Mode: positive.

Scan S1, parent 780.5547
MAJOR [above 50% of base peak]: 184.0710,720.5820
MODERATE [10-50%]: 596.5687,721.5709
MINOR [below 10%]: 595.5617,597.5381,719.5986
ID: Best ion formula, uncertain: C44H79NO8P+. A better scan would help confirm this. Observed at 17.6 min.

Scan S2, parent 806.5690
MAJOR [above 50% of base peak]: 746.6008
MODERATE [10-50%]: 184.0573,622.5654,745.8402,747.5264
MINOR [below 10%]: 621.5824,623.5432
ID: Best ion formula, uncertain: C46H81NO8P+. A better scan would help confirm this. Much of the strong signal is not assigned to this ion. Observed at 17.6 min.

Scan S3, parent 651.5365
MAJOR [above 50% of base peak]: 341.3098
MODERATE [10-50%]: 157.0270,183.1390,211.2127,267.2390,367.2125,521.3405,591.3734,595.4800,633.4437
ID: Ion formula C43H71O4+; adduct and structure open. A better scan would help confirm this. Much of the strong signal is not assigned to this ion. Observed at 16.7 min.

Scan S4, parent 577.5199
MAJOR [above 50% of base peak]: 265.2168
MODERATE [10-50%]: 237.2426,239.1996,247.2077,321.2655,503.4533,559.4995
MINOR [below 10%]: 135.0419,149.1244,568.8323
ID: Best ion formula, uncertain: C37H69O4+. Observed at 16.6 min.

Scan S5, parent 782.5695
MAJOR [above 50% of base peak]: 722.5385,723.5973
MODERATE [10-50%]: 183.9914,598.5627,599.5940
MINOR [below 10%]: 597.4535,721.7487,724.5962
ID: Best ion formula, uncertain: C44H81NO8P+. Observed at 19.0 min.

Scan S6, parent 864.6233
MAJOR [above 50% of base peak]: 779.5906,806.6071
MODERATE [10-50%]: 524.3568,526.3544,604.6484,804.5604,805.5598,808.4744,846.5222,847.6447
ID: Best ion formula, uncertain: C46H90NO11S+. A better scan would help confirm this. Observed at 17.4 min.

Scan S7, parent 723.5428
MAJOR [above 50% of base peak]: 540.4772
MODERATE [10-50%]: 146.9824 [C2H5NaO4P+],664.4700 [C36H68NNaO6P+ loss of C3H9N]
MINOR [below 10%]: 500.4840,518.4944,723.5460 [C39H77N2NaO6P+ precursor]
ID: Tentatively the lipid SM 34:2;O2 (C39H77N2O6P, [M+Na]+). (p = 0.54). Observed at 16.5 min.

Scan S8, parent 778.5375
MAJOR [above 50% of base peak]: 146.9823 [C2H5NaO4P+],595.4716
MODERATE [10-50%]: 184.0739,573.4892 [C37H65O4+],719.4644 [C39H69NaO8P+ loss of C3H9N]
MINOR [below 10%]: 313.2748 [C19H37O3+],441.2392,463.2231 [C23H37NaO6P+],778.5372 [C42H78NNaO8P+ precursor]
ID: Best ion formula, uncertain: C42H78NNaO8P+. (p = 0.51). Observed at 17.9 min.

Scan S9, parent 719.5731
MAJOR [above 50% of base peak]: 184.0523
MODERATE [10-50%]: 595.4821 [C31H68N2O6P+],701.5867
ID: Tentatively the lipid SM 34:1;O3 (C39H79N2O7P, [M+H]+). A better scan would help confirm this. (p = 0.51). Observed at 17.5 min.

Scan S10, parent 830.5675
MAJOR [above 50% of base peak]: 146.9822 [C2H5NaO4P+],647.5024
MODERATE [10-50%]: 625.5207 [C41H69O4+],771.4956 [C43H73NaO8P+ loss of C3H9N]
MINOR [below 10%]: 339.2900,489.2389,515.2545,830.5715 [C46H82NNaO8P+ precursor]
ID: Likely formula C46H82NO8P ([M+Na]+, ion C46H82NNaO8P+). (p = 0.78). Observed at 18.8 min.

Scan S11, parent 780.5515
MAJOR [above 50% of base peak]: 146.9823 [C2H5NaO4P+],597.4871
MODERATE [10-50%]: 184.0740,575.5054 [C37H67O4+],721.4804 [C39H71NaO8P+ loss of C3H9N]
MINOR [below 10%]: 465.2391 [C23H39NaO6P+],780.5540 [C42H80NNaO8P+ precursor]
ID: Likely formula C42H80NO8P ([M+Na]+, ion C42H80NNaO8P+). (p = 0.83). Observed at 19.2 min.

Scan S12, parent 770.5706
MAJOR [above 50% of base peak]: 184.0377 [C4H11NO5P+]
MODERATE [10-50%]: 645.5300,646.5215
ID: Best ion formula, uncertain: C43H81NO8P+. (p = 0.85). Observed at 18.1 min.

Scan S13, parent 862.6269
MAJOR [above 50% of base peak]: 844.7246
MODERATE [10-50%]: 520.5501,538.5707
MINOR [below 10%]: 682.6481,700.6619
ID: Ion formula C46H88NO13+; adduct and structure open. A better scan would help confirm this. Much of the strong signal is not assigned to this ion. Observed at 18.3 min.

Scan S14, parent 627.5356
MAJOR [above 50% of base peak]: 341.3063 [C21H41O3+]
MODERATE [10-50%]: 91.0542 [C7H7+],93.0699 [C7H9+],95.0856 [C7H11+],105.0700 [C8H9+],109.1014 [C8H13+],119.0858 [C9H11+],133.1016 [C10H13+],203.1801 [C15H23+],627.5366 [C41H71O4+ precursor]
ID: Best ion formula, uncertain: C41H71O4+. Observed at 17.1 min.

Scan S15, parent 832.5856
MAJOR [above 50% of base peak]: 184.0434
MODERATE [10-50%]: 772.5992,773.5758 [C46H80NO6P+•]
MINOR [below 10%]: 522.3939,648.6066
ID: Likely formula C48H82NO8P ([M+H]+, ion C48H83NO8P+). A better scan would help confirm this. (p = 0.72). Observed at 18.7 min.

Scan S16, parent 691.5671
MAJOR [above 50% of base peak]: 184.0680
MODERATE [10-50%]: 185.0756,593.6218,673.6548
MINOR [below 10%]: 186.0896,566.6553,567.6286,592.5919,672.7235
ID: Reads as inorganic or metal-containing ion. A better scan would help confirm this. (p = 0.78). Observed at 17.2 min.

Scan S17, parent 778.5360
MAJOR [above 50% of base peak]: 146.9823 [C2H5NaO4P+],595.4717
MODERATE [10-50%]: 573.4893 [C37H65O4+],719.4644 [C39H69NaO8P+ loss of C3H9N],778.5379 [C42H78NNaO8P+ precursor]
MINOR [below 10%]: 184.0740,465.2391
ID: Best ion formula, uncertain: C42H78NNaO8P+. (p = 0.51). Observed at 17.1 min.

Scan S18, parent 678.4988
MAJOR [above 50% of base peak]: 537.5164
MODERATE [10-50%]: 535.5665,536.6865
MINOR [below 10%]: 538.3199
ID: Reads as inorganic or metal-containing ion. A better scan would help confirm this. (p = 0.72). Observed at 18.1 min.

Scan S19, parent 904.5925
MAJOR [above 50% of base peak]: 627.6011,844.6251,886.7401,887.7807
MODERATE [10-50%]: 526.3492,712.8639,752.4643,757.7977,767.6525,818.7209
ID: Best ion formula, uncertain: C47H87NO13P+. Observed at 17.1 min.

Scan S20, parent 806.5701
MAJOR [above 50% of base peak]: 184.0280 [C8H9O3P+•]
MODERATE [10-50%]: 746.5084,747.4872
MINOR [below 10%]: 550.3671,622.5051,623.5463,745.6277,770.5023
ID: Best ion formula, uncertain: C46H81NO8P+. A better scan would help confirm this. (p = 0.82). Observed at 18.5 min.

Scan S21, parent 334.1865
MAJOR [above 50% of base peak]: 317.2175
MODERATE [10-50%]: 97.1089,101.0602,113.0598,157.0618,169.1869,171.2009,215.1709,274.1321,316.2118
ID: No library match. No formula scored well. Fragments with one fitting formula: 113.0598 C6H9O2+, 101.0602 C5H9O2+. Observed at 16.9 min.

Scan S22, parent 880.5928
MAJOR [above 50% of base peak]: 184.0738 [C5H15NO4P+]
MODERATE [10-50%]: 478.3323 [C31H44NO3+],502.3304 [C26H49NO6P+],524.3146,525.3184,526.3278,599.5004,600.2545,624.2816,820.5099 [C42H77O13P+•]
ID: Best ion formula, uncertain: C45H87NO13P+. A better scan would help confirm this. (p = 0.68). Observed at 17.4 min.

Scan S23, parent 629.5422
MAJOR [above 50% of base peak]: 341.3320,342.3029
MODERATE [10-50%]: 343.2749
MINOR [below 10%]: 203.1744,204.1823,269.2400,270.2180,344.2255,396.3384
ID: Best ion formula, uncertain: C41H71O4+. The selected precursor is its M+2 isotope peak. Observed at 17.1 min.

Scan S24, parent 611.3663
MAJOR [above 50% of base peak]: 499.2413 [C32H36O3P+]
MODERATE [10-50%]: 443.1783 [C28H28O3P+],555.3043 [C36H44O3P+ loss of C4H8]
ID: Best ion formula, uncertain: C40H52O3P+. (p = 0.66). Observed at 16.5 min.
Structure candidates for C40H51O3P [M+H]+, most likely first: CC(C)(C)c1ccc(OP(Oc2ccc(-c3ccccc3)cc2)Oc2ccc(C(C)(C)C)cc2C(C)(C)C)c(C(C)(C)C)c1 (in silico) 10%; something else 90%

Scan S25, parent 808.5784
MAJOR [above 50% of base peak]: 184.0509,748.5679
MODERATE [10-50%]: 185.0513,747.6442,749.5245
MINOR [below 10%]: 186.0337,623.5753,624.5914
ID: Best ion formula, uncertain: C46H81NO8P+. The selected precursor is its M+2 isotope peak. Observed at 17.6 min.

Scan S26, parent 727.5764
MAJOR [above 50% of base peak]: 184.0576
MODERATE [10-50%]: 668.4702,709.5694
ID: Best ion formula, uncertain: C41H80N2O6P+. A better scan would help confirm this. Much of the strong signal is not assigned to this ion. Observed at 17.1 min.

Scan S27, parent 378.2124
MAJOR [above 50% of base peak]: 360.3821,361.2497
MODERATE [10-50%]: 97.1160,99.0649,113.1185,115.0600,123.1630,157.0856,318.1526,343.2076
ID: Best ion formula, uncertain: C17H32NO8+. A better scan would help confirm this. Much of the strong signal is not assigned to this ion. Observed at 17.7 min.

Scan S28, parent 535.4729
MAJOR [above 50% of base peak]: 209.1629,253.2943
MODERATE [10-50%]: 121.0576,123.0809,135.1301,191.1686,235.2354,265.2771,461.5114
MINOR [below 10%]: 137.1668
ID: Ion formula C34H63O4+; adduct and structure open. A better scan would help confirm this. Observed at 18.0 min.

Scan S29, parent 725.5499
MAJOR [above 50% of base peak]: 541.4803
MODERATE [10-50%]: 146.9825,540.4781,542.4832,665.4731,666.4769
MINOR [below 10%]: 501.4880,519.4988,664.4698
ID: Tentatively the lipid SM 34:2;O2 (C39H77N2O6P, [M+Na]+). The selected precursor is its M+2 isotope peak. (p = 0.53). Observed at 16.3 min.

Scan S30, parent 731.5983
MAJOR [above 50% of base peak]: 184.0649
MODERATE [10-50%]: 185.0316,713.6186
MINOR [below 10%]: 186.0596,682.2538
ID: Tentatively the lipid SM 36:2;O2 (C41H81N2O6P, [M+H]+). The selected precursor is its M+2 isotope peak. (p = 0.56). Observed at 18.6 min.

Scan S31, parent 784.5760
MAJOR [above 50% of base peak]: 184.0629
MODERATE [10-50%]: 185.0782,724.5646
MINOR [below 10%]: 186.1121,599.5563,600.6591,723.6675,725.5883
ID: Best ion formula, uncertain: C44H81NO8P+. The selected precursor is its M+2 isotope peak. Observed at 18.9 min.

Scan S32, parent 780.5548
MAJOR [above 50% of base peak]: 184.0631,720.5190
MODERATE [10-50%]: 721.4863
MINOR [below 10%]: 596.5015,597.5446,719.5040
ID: Best ion formula, uncertain: C44H79NO8P+. Observed at 17.1 min.

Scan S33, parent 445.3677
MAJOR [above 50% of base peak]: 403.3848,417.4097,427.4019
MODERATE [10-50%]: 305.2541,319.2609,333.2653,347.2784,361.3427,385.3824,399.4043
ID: Ion formula C29H49O3+; adduct and structure open. A better scan would help confirm this. Much of the strong signal is not assigned to this ion. Observed at 18.5 min.

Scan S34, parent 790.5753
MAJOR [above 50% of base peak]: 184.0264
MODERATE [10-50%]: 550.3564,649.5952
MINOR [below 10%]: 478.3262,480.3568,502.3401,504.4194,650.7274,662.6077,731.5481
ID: Best ion formula, uncertain: C46H81NO7P+. A better scan would help confirm this. Much of the strong signal is not assigned to this ion. Observed at 19.2 min.

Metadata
Acquired on: LTQ Velos ETD
Method: LC-MS/MS lipidomics positive mode
Run type: pooled QC
Data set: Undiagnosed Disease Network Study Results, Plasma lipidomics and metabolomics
